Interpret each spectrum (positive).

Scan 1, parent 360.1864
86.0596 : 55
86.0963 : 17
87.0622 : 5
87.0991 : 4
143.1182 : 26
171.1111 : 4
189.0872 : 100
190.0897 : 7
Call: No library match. Formula: undetermined. By mass alone: 143.1182 C7H15N2O+, 86.0963 C5H12N+, 86.0596 C4H8NO+. RT = 1.5 min

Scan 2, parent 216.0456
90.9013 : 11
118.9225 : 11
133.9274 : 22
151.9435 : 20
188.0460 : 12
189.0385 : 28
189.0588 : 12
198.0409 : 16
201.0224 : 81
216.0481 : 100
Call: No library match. Formula: undetermined. RT = 4.3 min

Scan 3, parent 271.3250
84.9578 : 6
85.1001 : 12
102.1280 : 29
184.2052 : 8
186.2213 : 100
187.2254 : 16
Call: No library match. Formula: undetermined. RT = 5.5 min

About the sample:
Organism: Lactobacillus gasseri
Instrument: maXis
Extract: methanol
Material: bacterial culture
Method: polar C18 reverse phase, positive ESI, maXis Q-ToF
Medium: fecal culture medium with bile salts
Strain: Lactobacillus gasseri EX336960VC01
Time: 72 h anaerobic incubation
Dataset: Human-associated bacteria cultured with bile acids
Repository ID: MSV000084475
